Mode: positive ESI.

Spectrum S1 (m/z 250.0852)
[103.055,2.1%]  [104.047,5.5%]
[105.033,2.5%]  [127.054,2.2%]
[128.047,1.2%]  [129.033,1.3%]
[151.054,9.7%] [C12H7+]  [152.058,3.0%]
[153.065,3.2%]  [155.063,1.1%]
[169.063,11.7%] [C12H9O+]  [170.064,1.3%]
[174.042,1.6%]  [175.050,1.1%]
[176.061,69.8%] [C14H8+•]  [177.067,37.3%]
[178.076,22.5%] [C14H10+•]  [179.064,2.2%]
[179.080,2.6%]  [180.058,1.4%]
[181.062,4.6%]  [182.068,1.2%]
[182.096,1.3%]  [193.060,2.3%]
[195.079,2.4%]  [196.074,1.7%]
[201.057,3.6%]  [201.125,1.2%]
[202.064,6.7%] [C15H8N+]  [203.072,100.0%] [C15H9N+•]
[204.078,67.9%]  [205.081,9.8%]
[206.088,3.1%]  [220.078,2.4%]
[232.074,15.7%] [C16H10NO+]  [233.078,4.8%]
Annotation: [M+H]+ of C16H11NO2, probably 2-Cyano-3,3-diphenylacrylic acid, N#CC(C(=O)O)=C(c1ccccc1)c1ccccc1. Class: Benzene and substituted derivatives. Confidence 0.90. Eluted at 510 s.
Chance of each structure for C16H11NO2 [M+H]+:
- 2-Cyano-3,3-diphenylacrylic acid, N#CC(C(=O)O)=C(c1ccccc1)c1ccccc1: 90%
- other: 10%

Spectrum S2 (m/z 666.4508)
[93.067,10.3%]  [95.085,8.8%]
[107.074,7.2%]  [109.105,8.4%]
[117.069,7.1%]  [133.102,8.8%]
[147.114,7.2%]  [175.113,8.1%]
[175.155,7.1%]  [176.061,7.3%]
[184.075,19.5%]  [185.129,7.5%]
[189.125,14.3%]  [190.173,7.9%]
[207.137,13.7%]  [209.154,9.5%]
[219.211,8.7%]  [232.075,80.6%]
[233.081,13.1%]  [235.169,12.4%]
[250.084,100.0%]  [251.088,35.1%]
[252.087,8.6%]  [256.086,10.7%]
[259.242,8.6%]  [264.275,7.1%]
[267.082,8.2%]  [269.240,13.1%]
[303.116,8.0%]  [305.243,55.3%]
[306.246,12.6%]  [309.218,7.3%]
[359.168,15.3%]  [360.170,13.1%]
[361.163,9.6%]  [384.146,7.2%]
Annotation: By mass alone: 117.069 C9H9+, 95.085 C7H11+. Formula: undetermined. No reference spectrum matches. Eluted at 510 s.

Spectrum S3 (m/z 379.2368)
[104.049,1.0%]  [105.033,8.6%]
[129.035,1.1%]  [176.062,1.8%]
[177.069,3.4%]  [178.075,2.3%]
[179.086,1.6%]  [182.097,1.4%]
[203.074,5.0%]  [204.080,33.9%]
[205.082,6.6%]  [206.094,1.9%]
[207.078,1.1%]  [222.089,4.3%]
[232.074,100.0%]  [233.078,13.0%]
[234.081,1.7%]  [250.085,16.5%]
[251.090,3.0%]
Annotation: C24H27NO2, seen as [M+NH4]+; assigned to Octocrylene, CCCCC(CC)COC(=O)C(C#N)=C(c1ccccc1)c1ccccc1. Much of the strong signal is not assigned to this ion. Eluted at 510 s.

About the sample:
Source: Homo sapiens
Mass spectrometer: maXis
Study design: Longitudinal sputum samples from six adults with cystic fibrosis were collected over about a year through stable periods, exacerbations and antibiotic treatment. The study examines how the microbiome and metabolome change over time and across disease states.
Extract: ethyl acetate and methanol
Clinical group: cystic fibrosis
Method: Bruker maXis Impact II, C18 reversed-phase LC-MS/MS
Material: sputum
Data set: Longitudinal CF Sputum Samples
Keywords: Cystic Fibrosis
